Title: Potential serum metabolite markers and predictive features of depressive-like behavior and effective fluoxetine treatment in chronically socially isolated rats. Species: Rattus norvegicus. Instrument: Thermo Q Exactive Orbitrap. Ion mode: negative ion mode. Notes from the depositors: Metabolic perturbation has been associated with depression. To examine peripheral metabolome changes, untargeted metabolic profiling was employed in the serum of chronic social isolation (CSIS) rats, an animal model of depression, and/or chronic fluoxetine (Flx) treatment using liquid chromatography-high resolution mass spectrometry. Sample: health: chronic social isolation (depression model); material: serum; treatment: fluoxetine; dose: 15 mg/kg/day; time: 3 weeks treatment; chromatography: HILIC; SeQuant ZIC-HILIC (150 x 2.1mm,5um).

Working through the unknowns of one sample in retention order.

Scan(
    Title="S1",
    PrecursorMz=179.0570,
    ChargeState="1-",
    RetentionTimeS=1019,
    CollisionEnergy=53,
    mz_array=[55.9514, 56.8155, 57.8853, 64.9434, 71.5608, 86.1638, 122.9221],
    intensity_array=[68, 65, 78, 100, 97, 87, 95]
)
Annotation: Tentative composition C7H7N4O2-. This scan alone may not settle the call. Some main peaks are unassigned, so the spectrum may be mixed.

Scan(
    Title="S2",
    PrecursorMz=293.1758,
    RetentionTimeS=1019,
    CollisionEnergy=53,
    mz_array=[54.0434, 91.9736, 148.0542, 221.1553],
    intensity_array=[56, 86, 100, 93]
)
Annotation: Tentative composition C17H25O4-. Estimated probability 0.88.
Assigned peaks: 148.0542 = C9H8O2-• | 221.1553 = C14H21O2- (loss of C3H4O2)

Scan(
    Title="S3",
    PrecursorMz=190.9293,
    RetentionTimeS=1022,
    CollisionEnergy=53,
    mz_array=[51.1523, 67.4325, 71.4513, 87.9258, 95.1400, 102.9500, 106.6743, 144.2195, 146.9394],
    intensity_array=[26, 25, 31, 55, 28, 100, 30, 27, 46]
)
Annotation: Likely inorganic or metal-containing ion. This scan alone may not settle the call. Estimated probability 0.78.

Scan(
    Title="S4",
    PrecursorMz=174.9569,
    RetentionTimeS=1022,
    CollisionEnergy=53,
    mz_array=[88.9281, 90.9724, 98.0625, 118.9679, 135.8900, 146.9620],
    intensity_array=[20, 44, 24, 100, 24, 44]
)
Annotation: Likely inorganic or metal-containing ion. This scan alone may not settle the call. Estimated probability 0.78.

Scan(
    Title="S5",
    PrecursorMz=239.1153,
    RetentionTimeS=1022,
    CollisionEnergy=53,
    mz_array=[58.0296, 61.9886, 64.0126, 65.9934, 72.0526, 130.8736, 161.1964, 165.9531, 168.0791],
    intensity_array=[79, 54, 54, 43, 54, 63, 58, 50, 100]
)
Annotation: Tentative composition C10H15N4O3-. Some main peaks are unassigned, so the spectrum may be mixed.

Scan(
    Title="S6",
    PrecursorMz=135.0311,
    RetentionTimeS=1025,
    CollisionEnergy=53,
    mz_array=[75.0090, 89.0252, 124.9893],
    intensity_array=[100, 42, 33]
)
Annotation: Tentative composition C5H3N4O-. The spectrum may be mixed.

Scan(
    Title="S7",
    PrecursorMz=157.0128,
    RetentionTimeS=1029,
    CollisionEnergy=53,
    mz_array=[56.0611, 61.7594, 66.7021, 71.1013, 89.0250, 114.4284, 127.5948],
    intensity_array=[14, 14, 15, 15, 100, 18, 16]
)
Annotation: Tentative composition C5H2N4NaO-. Another ion of the same compound would help confirm this. Some main peaks are unassigned, so the spectrum may be mixed.

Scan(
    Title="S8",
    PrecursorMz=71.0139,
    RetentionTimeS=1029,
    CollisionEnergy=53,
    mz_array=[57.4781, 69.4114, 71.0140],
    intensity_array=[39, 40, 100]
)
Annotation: Tentative composition C3H3O2-. Another ion of the same compound would help confirm this.

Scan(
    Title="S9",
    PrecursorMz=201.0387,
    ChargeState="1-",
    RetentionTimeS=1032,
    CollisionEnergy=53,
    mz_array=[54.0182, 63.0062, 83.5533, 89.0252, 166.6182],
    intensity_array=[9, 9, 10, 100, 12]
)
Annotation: Tentative composition C7H6N4NaO2-. Another ion of the same compound would help confirm this. Estimated probability 0.77.

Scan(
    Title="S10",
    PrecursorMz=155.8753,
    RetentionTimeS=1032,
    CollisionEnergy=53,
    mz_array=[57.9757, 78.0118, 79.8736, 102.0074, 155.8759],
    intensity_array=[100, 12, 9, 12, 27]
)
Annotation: Likely inorganic or metal-containing ion. Estimated probability 0.65.

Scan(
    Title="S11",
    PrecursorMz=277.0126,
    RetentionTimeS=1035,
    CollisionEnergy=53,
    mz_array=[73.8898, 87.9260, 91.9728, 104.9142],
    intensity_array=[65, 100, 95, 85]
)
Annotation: Likely inorganic or metal-containing ion. Estimated probability 0.65.

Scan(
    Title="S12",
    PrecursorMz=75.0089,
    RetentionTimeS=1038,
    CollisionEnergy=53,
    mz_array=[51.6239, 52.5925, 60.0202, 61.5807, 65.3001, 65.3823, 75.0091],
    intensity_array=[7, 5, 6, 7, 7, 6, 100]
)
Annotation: Composition C2H3O3-; not identified further. This scan alone may not settle the call.

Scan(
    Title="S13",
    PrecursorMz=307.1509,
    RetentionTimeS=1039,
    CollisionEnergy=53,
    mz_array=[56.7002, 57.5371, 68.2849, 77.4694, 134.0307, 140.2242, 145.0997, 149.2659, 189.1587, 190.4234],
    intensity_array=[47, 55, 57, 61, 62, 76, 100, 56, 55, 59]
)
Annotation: Tentative composition C12H23N2O7-. Some main peaks are unassigned, so the spectrum may be mixed.

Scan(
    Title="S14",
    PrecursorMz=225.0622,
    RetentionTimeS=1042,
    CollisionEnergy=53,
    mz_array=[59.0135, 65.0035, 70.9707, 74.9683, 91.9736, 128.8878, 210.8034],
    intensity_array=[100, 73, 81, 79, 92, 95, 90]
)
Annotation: Tentative composition C8H9N4O4-. Another ion of the same compound would help confirm this. Some main peaks are unassigned, so the spectrum may be mixed.

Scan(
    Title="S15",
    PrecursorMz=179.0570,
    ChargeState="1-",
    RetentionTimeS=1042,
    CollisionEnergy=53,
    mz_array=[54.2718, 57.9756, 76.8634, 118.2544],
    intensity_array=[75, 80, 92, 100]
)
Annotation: Tentative composition C7H7N4O2-. This scan alone may not settle the call. Some main peaks are unassigned, so the spectrum may be mixed.

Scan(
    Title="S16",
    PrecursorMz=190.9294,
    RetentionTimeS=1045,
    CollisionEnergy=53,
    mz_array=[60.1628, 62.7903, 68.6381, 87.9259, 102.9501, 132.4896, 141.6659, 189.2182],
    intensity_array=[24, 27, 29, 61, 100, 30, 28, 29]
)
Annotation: Likely inorganic or metal-containing ion. This scan alone may not settle the call. Estimated probability 0.78.

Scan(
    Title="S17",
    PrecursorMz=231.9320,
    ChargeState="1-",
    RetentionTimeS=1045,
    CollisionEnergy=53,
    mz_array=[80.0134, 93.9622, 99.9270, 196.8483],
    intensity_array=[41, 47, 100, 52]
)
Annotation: Likely inorganic or metal-containing ion. Estimated probability 0.65.

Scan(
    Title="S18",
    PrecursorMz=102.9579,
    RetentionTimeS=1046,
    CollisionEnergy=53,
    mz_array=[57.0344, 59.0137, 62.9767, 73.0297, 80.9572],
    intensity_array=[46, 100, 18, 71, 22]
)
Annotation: Unassigned. The spectrum may be mixed.

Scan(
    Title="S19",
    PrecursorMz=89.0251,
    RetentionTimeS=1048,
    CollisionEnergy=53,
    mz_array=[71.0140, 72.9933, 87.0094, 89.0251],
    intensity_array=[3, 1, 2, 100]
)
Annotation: C3H5O3-; most likely C3H6O3 as [M-H]-. No structure assigned. Estimated probability 0.84.
Candidates for C3H6O3 [M-H]-, with the chance of each: Lactic acid, CC(O)C(=O)O 17% | 1,1-dihydroxypropan-2-one, CC(=O)C(O)O 8% | Dihydroxyacetone, O=C(CO)CO 6% | prop-2-ene-1,1,2-triol, C=C(O)C(O)O 5% | 3,3-dihydroxypropanal, O=CCC(O)O 4% | none of these 60%
Assigned peaks: 71.0140 = C3H3O2- (loss of H2O) | 72.9933 = C2HO3- (loss of CH4) | 89.0251 = C3H5O3- precursor

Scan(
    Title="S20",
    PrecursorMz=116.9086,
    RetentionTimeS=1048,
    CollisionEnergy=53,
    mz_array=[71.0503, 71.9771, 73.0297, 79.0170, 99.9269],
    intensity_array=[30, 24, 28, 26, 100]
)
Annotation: Unassigned. The spectrum may be mixed.

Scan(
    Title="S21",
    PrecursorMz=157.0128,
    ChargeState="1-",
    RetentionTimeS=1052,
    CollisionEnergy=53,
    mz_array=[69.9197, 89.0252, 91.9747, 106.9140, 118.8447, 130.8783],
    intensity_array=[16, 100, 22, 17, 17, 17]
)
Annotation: Tentative composition C5H2N4NaO-. Another ion of the same compound would help confirm this. Some main peaks are unassigned, so the spectrum may be mixed.

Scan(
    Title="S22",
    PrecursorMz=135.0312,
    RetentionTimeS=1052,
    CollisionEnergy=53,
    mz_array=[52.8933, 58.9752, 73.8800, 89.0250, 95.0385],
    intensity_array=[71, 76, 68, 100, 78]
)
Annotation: Tentative composition C5H3N4O-. The spectrum may be mixed.

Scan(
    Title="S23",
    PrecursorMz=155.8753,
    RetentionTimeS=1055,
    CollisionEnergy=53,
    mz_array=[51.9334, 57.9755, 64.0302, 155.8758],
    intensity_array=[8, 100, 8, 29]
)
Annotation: Likely inorganic or metal-containing ion. This scan alone may not settle the call. Estimated probability 0.78.

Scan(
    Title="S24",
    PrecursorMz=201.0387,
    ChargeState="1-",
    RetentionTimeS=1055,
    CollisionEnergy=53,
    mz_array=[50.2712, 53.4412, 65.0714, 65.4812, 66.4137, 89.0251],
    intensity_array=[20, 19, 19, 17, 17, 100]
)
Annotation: Tentative composition C7H6N4NaO2-. Another ion of the same compound would help confirm this. Estimated probability 0.72.

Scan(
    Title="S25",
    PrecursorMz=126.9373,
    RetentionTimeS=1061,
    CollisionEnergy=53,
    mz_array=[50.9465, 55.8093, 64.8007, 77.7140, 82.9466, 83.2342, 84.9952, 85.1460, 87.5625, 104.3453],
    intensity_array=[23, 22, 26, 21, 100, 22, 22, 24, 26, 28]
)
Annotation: Likely inorganic or metal-containing ion. This scan alone may not settle the call. Estimated probability 0.78.

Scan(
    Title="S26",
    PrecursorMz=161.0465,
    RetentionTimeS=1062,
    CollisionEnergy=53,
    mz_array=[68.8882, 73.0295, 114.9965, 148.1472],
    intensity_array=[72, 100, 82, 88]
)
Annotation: Tentative composition C7H5N4O-. Another ion of the same compound would help confirm this. The spectrum may be mixed.

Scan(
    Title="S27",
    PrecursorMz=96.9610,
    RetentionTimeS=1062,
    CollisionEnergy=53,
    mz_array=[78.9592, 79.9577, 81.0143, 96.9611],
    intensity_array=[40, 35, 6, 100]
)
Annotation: Likely inorganic or metal-containing ion. This scan alone may not settle the call. Estimated probability 0.78.

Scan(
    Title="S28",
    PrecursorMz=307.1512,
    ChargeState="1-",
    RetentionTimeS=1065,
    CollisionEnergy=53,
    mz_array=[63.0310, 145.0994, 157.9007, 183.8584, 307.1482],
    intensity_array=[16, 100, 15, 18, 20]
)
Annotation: Tentative composition C12H23N2O7-. Estimated probability 0.51.
Candidates for C12H24N2O7 [M-H]-, with the chance of each: fructosyl-lysine, NC(CCCCNCC(=O)C(O)C(O)C(O)CO)C(=O)O 47% | none of these 53%
Assigned peaks: 145.0994 = C6H13N2O2-

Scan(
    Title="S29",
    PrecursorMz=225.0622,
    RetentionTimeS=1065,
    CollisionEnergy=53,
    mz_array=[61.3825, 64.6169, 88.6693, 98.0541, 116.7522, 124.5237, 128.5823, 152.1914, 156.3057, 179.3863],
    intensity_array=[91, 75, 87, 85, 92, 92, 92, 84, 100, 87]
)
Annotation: Tentative composition C8H9N4O4-. Another ion of the same compound would help confirm this. Some main peaks are unassigned, so the spectrum may be mixed.

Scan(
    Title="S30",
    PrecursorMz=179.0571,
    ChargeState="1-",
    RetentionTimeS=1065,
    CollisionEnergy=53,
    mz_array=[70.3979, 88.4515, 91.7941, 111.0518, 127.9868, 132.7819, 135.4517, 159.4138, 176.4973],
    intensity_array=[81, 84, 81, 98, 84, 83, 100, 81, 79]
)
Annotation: Tentative composition C7H7N4O2-. This scan alone may not settle the call. Some main peaks are unassigned, so the spectrum may be mixed.

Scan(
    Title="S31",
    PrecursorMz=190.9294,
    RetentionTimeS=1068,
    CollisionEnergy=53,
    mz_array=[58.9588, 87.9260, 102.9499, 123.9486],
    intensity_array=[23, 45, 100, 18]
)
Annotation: Likely inorganic or metal-containing ion. Estimated probability 0.80.

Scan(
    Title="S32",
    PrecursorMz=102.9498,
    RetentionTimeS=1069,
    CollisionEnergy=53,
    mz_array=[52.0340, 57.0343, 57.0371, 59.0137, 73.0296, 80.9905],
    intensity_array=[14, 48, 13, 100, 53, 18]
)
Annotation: Not annotated. The spectrum may be mixed.

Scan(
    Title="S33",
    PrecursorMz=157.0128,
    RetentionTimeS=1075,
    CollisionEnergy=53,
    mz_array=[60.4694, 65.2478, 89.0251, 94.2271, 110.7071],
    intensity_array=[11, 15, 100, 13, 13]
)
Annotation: Tentative composition C5H2N4NaO-. Another ion of the same compound would help confirm this. Some main peaks are unassigned, so the spectrum may be mixed.

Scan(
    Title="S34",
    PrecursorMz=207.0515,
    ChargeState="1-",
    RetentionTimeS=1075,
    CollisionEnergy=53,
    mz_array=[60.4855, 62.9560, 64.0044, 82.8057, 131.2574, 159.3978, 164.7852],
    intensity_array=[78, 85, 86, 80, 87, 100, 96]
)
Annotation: Tentative composition C7H11O7-. This scan alone may not settle the call. Some main peaks are unassigned, so the spectrum may be mixed.
